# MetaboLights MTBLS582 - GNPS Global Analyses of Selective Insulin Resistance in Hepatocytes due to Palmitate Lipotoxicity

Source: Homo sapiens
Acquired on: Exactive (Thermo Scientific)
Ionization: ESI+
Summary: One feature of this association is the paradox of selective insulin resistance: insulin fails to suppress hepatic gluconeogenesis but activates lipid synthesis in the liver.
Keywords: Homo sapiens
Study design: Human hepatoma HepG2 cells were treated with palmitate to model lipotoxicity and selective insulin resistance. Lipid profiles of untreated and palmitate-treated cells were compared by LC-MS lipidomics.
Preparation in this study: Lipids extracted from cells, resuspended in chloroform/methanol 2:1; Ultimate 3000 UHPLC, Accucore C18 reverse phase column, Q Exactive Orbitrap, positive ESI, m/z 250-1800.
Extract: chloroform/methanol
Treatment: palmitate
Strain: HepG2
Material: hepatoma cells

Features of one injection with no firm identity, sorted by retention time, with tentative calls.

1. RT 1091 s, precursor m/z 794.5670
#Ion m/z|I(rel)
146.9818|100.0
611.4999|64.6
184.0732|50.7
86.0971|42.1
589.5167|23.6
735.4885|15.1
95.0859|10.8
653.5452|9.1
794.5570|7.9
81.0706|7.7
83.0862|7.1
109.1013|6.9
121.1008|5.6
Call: Best ion formula, uncertain: C43H82NNaO8P+. Estimated probability 0.67.
Peak formulas, by exact mass: 146.9818 C2H5NaO4P+ | 121.1008 C9H13+ | 109.1013 C8H13+ | 95.0859 C7H11+ | 86.0971 C5H12N+ | 83.0862 C6H11+ | 81.0706 C6H9+

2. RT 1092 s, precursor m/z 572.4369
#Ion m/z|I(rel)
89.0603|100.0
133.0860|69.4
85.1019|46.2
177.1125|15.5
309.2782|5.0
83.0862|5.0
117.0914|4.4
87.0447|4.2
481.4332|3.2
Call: Tentatively CCCCCCCCCCOCCOCCOCCOCCOCCOCCOCCOCCOCCO or a related isomer (C28H58O10, [M+NH4]+). Likely class: Organooxygen compounds. Estimated probability 0.52.
Chance of each structure for C28H58O10 [M+NH4]+: CCCCCCCCCCOCCOCCOCCOCCOCCOCCOCCOCCOCCO, p=0.32 | CC(C)CCCCCCCOCCOCCOCCOCCOCCOCCOCCOCCOCCO, p=0.04 | other, p=0.64
Peak formulas, by exact mass: 177.1125 C8H17O4+ | 133.0860 C6H13O3+ | 117.0914 C6H13O2+ | 89.0603 C4H9O2+ | 87.0447 C4H7O2+ | 85.1019 C6H13+ | 83.0862 C6H11+

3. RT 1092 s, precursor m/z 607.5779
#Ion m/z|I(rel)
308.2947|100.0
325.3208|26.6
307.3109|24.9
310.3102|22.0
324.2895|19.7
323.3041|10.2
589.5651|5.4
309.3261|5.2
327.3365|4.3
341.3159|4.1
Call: Ion C38H75N2O3+, likely [M+H]+ of C38H74N2O3; structure open.

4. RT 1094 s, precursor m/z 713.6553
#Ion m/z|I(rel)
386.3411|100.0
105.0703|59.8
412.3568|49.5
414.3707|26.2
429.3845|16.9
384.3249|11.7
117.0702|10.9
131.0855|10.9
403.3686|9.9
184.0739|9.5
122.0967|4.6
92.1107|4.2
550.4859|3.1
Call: By mass alone: 131.0855 C10H11+, 117.0702 C9H9+, 105.0703 C8H9+.

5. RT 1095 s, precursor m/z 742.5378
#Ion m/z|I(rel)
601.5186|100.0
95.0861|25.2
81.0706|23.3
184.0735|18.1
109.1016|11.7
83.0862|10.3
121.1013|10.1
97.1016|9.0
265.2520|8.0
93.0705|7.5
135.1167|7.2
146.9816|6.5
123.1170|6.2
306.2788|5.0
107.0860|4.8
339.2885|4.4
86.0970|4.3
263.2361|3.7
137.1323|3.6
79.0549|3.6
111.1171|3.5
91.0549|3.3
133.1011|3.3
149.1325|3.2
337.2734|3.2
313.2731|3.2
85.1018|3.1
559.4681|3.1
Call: Ion formula C41H77NO8P+; adduct and structure open.

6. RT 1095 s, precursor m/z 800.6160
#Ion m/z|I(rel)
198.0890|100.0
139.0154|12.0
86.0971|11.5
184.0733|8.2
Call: Tentatively CCCCCCCCC=CCCCCCCCC(=O)OCC(COP(=O)(OC)OCC[N+](C)(C)C)OC(=O)CCCCCCCC=CCCCCCCCC or a related isomer (C45H87NO8P, [M]+). Estimated probability 0.58.
Chance of each structure for C45H87NO8P [M]+: CCCCCCCCC=CCCCCCCCC(=O)OCC(COP(=O)(OC)OCC[N+](C)(C)C)OC(=O)CCCCCCCC=CCCCCCCCC, p=0.58 | other, p=0.42
Peak formulas, by exact mass: 198.0890 C6H17NO4P+ | 184.0733 C5H15NO4P+ | 139.0154 C3H8O4P+ | 86.0971 C5H12N+

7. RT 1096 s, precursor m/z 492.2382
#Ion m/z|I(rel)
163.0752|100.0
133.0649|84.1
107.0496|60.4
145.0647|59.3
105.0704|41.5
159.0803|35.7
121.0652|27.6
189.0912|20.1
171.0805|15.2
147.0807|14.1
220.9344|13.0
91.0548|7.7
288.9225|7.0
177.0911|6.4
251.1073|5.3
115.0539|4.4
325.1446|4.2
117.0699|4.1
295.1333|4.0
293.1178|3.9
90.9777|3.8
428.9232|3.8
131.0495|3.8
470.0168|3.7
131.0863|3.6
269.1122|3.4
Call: Ion C29H34NO6+, likely [M+NH4]+ of C29H30O6; structure open. Estimated probability 0.99.
Chance of each structure for C29H30O6 [M+NH4]+: c1ccc(OCC2CO2)c(Cc2cccc(Cc3ccccc3OCC3CO3)c2OCC2CO2)c1, p=0.09 | CC(c1ccc(OCC2CO2)cc1)(c1ccc(OCC2CO2)cc1)c1ccc(OCC2CO2)cc1, p=0.06 | c1cc(OCC2CO2)ccc1Cc1ccc(Cc2ccc(OCC3CO3)cc2)c(OCC2CO2)c1, p=0.04 | other, p=0.81
Peak formulas, by exact mass: 325.1446 C20H21O4+ (C9H13NO2 lost) | 251.1073 C17H15O2+ | 189.0912 C12H13O2+ | 177.0911 C11H13O2+ | 171.0805 C12H11O+ | 163.0752 C10H11O2+ | 159.0803 C11H11O+ | 147.0807 C10H11O+ | 145.0647 C10H9O+ | 133.0649 C9H9O+ | 121.0652 C8H9O+ | 117.0699 C9H9+ | 115.0539 C9H7+ | 107.0496 C7H7O+ | 105.0704 C8H9+ | 91.0548 C7H7+

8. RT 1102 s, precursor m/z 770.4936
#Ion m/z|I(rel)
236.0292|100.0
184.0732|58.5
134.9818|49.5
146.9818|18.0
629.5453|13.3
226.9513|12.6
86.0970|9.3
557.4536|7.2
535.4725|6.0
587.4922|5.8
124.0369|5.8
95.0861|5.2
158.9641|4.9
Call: By mass alone: 95.0861 C7H11+, 86.0970 C5H12N+.
